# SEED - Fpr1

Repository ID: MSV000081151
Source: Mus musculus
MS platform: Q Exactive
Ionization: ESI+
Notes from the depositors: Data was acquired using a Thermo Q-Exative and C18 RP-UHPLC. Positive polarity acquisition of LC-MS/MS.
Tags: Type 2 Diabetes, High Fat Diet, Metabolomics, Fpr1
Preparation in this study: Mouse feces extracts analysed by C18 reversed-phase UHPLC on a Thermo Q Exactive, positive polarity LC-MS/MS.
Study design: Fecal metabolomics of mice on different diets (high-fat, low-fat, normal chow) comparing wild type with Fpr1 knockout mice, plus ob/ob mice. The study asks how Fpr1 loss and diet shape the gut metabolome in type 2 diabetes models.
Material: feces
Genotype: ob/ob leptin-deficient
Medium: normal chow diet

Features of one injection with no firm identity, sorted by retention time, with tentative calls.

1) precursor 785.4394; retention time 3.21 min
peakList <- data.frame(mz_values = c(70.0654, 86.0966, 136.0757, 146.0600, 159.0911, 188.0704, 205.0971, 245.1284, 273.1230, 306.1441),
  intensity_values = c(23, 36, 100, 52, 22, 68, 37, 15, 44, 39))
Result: Fragments with one fitting formula: 159.0911 C10H11N2+, 136.0757 C8H10NO+, 86.0966 C5H12N+, 70.0654 C4H8N+.

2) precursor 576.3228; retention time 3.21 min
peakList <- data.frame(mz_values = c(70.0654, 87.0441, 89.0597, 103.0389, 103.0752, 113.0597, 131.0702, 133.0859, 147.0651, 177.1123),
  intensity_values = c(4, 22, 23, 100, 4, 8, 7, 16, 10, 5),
  assignment = c(NA, "C4H7O2+", "C4H9O2+", "C4H7O3+", NA, "C6H9O2+", "C6H11O3+", "C6H13O3+", "C6H11O4+", "C8H17O4+"))
Result: Likely formula C24H46O14 ([M+NH4]+, ion C24H50NO14+). Class: Carboxylic acids and derivatives.
Chance of each structure for C24H46O14 [M+NH4]+: COC(=O)CCOCCOCCOCCOCCOCCOCCOCCOCCOCCOCC(=O)O (27%) | O=CCOCCOCCOCCOCCOCCOCCOCCOCCOCCOCCOCC(=O)O (14%) | CC(=O)OCCOCCOCCOCCOCCOCCOCCOCCOCCOCCOCC(=O)O (14%) | COC(=O)COCCOCCOCCOCCOCCOCCOCCOCCOCCOCC(=O)OC (4%) | none of these (41%)

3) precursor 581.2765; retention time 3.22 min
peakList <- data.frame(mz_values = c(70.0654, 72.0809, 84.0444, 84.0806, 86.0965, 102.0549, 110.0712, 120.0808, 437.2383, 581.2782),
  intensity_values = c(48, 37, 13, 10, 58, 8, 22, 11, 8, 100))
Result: Fragments with one fitting formula: 120.0808 C8H10N+, 110.0712 C5H8N3+, 102.0549 C4H8NO2+, 86.0965 C5H12N+, 84.0806 C5H10N+, 84.0444 C4H6NO+, 72.0809 C4H10N+, 70.0654 C4H8N+.

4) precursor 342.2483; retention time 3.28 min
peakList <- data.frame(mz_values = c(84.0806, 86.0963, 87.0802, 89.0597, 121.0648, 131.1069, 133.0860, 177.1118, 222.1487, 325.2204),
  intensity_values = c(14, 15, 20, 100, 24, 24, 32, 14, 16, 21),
  assignment = c(NA, NA, "C5H11O+", "C4H9O2+", "C8H9O+", "C7H15O2+", "C6H13O3+", "C8H17O4+", NA, NA))
Result: [M+NH4]+ of C15H32O7; best candidate, uncertain: CCCOCCOCCOCCOCCOCCOCCO.
Chance of each structure for C15H32O7 [M+NH4]+: CCCOCCOCCOCCOCCOCCOCCO (58%) | none of these (42%)

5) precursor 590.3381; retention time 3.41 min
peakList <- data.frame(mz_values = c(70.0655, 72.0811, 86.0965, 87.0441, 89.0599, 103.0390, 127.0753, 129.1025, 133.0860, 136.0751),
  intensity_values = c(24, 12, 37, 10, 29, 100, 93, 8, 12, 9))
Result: Fragments with one fitting formula: 133.0860 C6H13O3+, 129.1025 C6H13N2O+, 127.0753 C7H11O2+, 103.0390 C4H7O3+, 89.0599 C4H9O2+, 87.0441 C4H7O2+, 86.0965 C5H12N+, 72.0811 C4H10N+, 70.0655 C4H8N+. Candidate ion formulas, none certain: C26H48N5O10+, score 0.11.

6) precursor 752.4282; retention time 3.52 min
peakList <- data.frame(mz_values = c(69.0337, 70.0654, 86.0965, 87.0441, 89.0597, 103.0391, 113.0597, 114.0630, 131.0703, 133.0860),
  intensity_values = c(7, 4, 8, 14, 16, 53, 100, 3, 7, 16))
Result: Fragments with one fitting formula: 133.0860 C6H13O3+, 131.0703 C6H11O3+, 113.0597 C6H9O2+, 103.0391 C4H7O3+, 89.0597 C4H9O2+, 87.0441 C4H7O2+, 86.0965 C5H12N+, 69.0337 C4H5O+. Candidate ion formulas, none certain: C32H66NO18+, score 0.20.

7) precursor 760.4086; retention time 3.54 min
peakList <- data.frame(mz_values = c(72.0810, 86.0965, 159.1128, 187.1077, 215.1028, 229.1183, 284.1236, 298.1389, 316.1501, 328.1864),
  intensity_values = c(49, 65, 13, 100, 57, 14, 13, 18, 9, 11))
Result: Fragments with one fitting formula: 159.1128 C7H15N2O2+, 86.0965 C5H12N+, 72.0810 C4H10N+.

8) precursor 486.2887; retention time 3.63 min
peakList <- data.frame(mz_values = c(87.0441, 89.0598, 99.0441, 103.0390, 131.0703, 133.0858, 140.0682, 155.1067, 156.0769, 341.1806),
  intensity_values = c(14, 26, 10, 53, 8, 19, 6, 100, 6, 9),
  assignment = c("C4H7O2+", "C4H9O2+", "C5H7O2+", "C4H7O3+", "C6H11O3+", "C6H13O3+", NA, "C9H15O2+", NA, "C14H29O9+"))
Result: Likely formula C21H40O11 ([M+NH4]+, ion C21H44NO11+).
